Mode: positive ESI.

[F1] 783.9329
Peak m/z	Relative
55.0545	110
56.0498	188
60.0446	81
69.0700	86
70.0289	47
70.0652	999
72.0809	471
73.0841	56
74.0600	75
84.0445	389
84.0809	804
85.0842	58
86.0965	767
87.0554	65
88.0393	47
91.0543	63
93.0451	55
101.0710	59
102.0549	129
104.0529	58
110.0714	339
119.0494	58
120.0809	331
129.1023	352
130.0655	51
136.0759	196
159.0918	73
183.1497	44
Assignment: By mass alone: 159.0918 C10H11N2+, 136.0759 C8H10NO+, 130.0655 C9H8N+, 129.1023 C6H13N2O+, 120.0809 C8H10N+, 110.0714 C5H8N3+, 102.0549 C4H8NO2+, 101.0710 C4H9N2O+, 93.0451 C5H5N2+, 91.0543 C7H7+, 87.0554 C3H7N2O+, 86.0965 C5H12N+, 84.0809 C5H10N+, 84.0445 C4H6NO+, 74.0600 C3H8NO+, 72.0809 C4H10N+, 70.0652 C4H8N+, 69.0700 C5H9+, 60.0446 C2H6NO+, 56.0498 C3H6N+, 55.0545 C4H7+. Observed at 296 s.

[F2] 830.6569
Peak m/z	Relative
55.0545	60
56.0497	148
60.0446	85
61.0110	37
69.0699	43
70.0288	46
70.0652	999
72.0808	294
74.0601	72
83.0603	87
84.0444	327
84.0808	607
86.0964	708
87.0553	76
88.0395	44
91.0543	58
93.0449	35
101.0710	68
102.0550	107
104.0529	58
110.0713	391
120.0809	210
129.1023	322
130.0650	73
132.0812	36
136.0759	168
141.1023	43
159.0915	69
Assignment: By mass alone: 159.0915 C10H11N2+, 136.0759 C8H10NO+, 130.0650 C9H8N+, 129.1023 C6H13N2O+, 120.0809 C8H10N+, 110.0713 C5H8N3+, 102.0550 C4H8NO2+, 101.0710 C4H9N2O+, 91.0543 C7H7+, 87.0553 C3H7N2O+, 86.0964 C5H12N+, 84.0808 C5H10N+, 84.0444 C4H6NO+, 83.0603 C4H7N2+, 74.0601 C3H8NO+, 72.0808 C4H10N+, 70.0652 C4H8N+, 60.0446 C2H6NO+, 56.0497 C3H6N+, 55.0545 C4H7+. Observed at 296 s.

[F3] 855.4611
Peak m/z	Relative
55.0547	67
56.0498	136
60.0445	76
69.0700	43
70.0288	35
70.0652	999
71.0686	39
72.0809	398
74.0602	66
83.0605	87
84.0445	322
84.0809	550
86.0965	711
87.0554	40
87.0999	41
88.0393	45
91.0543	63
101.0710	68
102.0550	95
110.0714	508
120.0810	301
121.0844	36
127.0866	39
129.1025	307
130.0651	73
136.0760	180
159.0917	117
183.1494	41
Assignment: By mass alone: 159.0917 C10H11N2+, 136.0760 C8H10NO+, 130.0651 C9H8N+, 129.1025 C6H13N2O+, 120.0810 C8H10N+, 110.0714 C5H8N3+, 102.0550 C4H8NO2+, 101.0710 C4H9N2O+, 91.0543 C7H7+, 86.0965 C5H12N+, 84.0809 C5H10N+, 84.0445 C4H6NO+, 83.0605 C4H7N2+, 74.0602 C3H8NO+, 72.0809 C4H10N+, 70.0652 C4H8N+, 60.0445 C2H6NO+, 56.0498 C3H6N+, 55.0547 C4H7+. Observed at 296 s.

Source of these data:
Organism: Mus musculus
Mass spectrometer: Q Exactive
Title: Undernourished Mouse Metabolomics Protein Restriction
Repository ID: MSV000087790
